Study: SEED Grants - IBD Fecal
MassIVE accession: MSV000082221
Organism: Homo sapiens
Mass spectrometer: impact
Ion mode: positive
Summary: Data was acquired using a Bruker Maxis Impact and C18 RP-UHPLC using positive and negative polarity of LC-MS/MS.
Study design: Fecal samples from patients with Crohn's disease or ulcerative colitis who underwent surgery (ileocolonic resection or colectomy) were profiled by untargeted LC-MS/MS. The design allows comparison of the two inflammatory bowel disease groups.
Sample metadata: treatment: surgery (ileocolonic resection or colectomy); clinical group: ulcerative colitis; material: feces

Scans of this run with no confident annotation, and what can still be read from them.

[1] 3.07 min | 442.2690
> 72.0814 5 [C4H10N+]
> 107.0486 10 [C7H7O+]
> 112.1134 2
> 120.0815 3
> 149.0584 4 [C9H9O2+]
> 198.0868 3
> 205.1314 18 [C12H17N2O+]
> 206.1156 100 [C12H16NO2+]
> 207.1185 15
> 220.1319 6 [C13H18NO2+]
> 223.1417 5 [C12H19N2O2+]
> 260.1636 2
> 264.1172 2
> 276.2076 11
> 277.1896 18 [C16H25N2O2+]
> 278.1905 3
> 294.2137 12 [C16H28N3O2+]
> 295.2172 3
> 405.2019 2
> 425.2412 12 [C25H33N2O4+ loss of NH3]
> 426.2457 4
> 442.2691 35 [C25H36N3O4+ precursor]
Annotation?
Ion C25H36N3O4+, likely [M+H]+ of C25H35N3O4; structure open. (p = 0.87).
Possible structures for C25H35N3O4 [M+H]+ (probability): NCCCCN(CCCNC(=O)CCc1ccc(O)cc1)C(=O)CCc1ccc(O)cc1 (in silico) 11%; O=C(CCc1ccc(O)cc1)NCCCCNCCCNC(=O)CCc1ccc(O)cc1 (in silico) 5%; not listed 84%

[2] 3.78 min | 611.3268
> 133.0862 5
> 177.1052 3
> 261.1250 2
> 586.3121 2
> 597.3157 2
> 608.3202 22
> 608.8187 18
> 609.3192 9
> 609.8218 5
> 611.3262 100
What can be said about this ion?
Tentative composition C33H45N4O7+. What was isolated is the M+2 isotope of that ion.

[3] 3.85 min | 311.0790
> 92.0494 9 [C6H6N+ (*c1ccc(N)cc1)]
> 93.0570 1
> 108.0439 38 [C6H6NO+]
> 109.0468 2
> 110.0342 2
> 110.0599 2
> 124.0468 1
> 126.0624 2
> 127.0485 5 [C5H7N2O2+]
> 141.0514 5
> 154.0592 11 [C6H8N3O2+ (*Nc1cc(OC)nc(OC)n1)]
> 155.0670 6
> 156.0099 36 [C6H6NO2S+ (*S(=O)(=O)c1ccc(N)cc1)]
> 156.0750 100 [C6H10N3O2+ (*Nc1cc(OC)nc(OC)n1)]
> 157.0477 3
> 157.0789 5
> 158.0074 1
> 173.0557 9
> 218.0212 7 [C6H8N3O4S+ (*S(=O)(=O)Nc1cc(OC)nc(OC)n1)]
> 230.0765 6
> 245.1009 13 [C12H13N4O2+ loss of H2O2S]
> 311.0790 16 [C12H15N4O4S+ precursor]
What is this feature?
[M+H]+ of C12H14N4O4S, probably Sulfadimethoxine, COc1cc(NS(=O)(=O)c2ccc(N)cc2)nc(OC)n1. (p = 0.79).
Possible structures for C12H14N4O4S [M+H]+ (probability): Sulfadimethoxine, COc1cc(NS(=O)(=O)c2ccc(N)cc2)nc(OC)n1 79%; sulphamoprine, COc1cc(OC)nc(NS(=O)(=O)c2ccc(N)cc2)n1 9%; Sulfadoxine, COc1ncnc(NS(=O)(=O)c2ccc(N)cc2)c1OC 5%; not listed 7%

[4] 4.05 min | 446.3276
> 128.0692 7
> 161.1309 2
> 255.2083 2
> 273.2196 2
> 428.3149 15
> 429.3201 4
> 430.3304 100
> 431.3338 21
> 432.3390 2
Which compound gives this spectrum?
Ion formula C27H44NO4+; adduct and structure open.

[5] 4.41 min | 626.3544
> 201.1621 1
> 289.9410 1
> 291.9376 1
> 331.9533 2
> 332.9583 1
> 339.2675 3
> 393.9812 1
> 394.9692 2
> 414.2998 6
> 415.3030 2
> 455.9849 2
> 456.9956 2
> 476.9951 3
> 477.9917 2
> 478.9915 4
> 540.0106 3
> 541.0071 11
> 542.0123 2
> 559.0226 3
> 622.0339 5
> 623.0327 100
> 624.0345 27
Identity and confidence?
Ion formula C32H52NO11+; adduct and structure open. Much of the strong signal is not assigned to this ion.

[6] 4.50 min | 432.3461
> 112.0750 12 [C6H10NO+]
> 124.1055 2
> 161.1298 5 [C12H17+]
> 255.2075 2
> 273.2196 8 [C19H29O+]
> 414.3358 100 [C27H44NO2+ loss of H2O]
> 415.3396 28
> 416.3423 4
> 430.3293 3
Best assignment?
Tentatively CC1CNC2C(C)C3C(CC4C5CCC6CC(O)CCC6(C)C5CCC43C)OC2(O)C1 or a related isomer (C27H45NO3, [M+H]+). (p = 0.51).
Possible structures for C27H45NO3 [M+H]+ (probability): CC1CNC2C(C)C3C(CC4C5CCC6CC(O)CCC6(C)C5CCC43C)OC2(O)C1 35%; CC1CNC2(CC1O)OC1CC3C4CCC5CC(O)CCC5(C)C4CCC3(C)C1C2C 6%; Peimine, CC1CCC2N(C1)CC1C3CC4C(CC(O)C5CC(O)CCC54C)C3CCC1C2(C)O 3%; not listed 56%

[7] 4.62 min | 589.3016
> 299.1363 5 [C17H19N2O3+]
> 301.1520 3
> 333.1815 5 [C23H25O2+]
> 343.1647 3
> 346.1907 12 [C22H24N3O+]
> 347.1924 3
> 348.2056 18 [C22H26N3O+]
> 349.2098 5
> 392.1964 11
> 393.1974 5
> 405.2028 7 [C26H29O4+]
> 406.2101 17
> 407.2141 3
> 421.2335 19
> 422.2384 5
> 447.2125 10 [C28H31O5+]
> 448.2151 2
> 464.2170 100
> 465.2230 76 [C28H33O6+]
> 466.2293 31
> 467.2356 6
> 589.3026 29 [C33H41N4O6+ precursor]
Which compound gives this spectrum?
Ion C33H41N4O6+, likely [M+H]+ of C33H40N4O6; structure open. (p = 0.87).
Possible structures for C33H40N4O6 [M+H]+ (probability): CC=C1C(=CC2=NC(=Cc3[nH]c(CC4NC(=O)C(CC)=C4C)c(C)c3CCC(=O)O)C(CCC(=O)O)=C2C)NC(=O)C1C (in silico) 13%; not listed 87%

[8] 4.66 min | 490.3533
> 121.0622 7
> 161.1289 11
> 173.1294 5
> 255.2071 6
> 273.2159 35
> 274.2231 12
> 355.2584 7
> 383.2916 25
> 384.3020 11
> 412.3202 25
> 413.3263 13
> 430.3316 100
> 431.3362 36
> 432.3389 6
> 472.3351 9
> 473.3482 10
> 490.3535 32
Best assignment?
Ion C29H48NO5+, likely [M+H]+ of C29H47NO5; structure open.
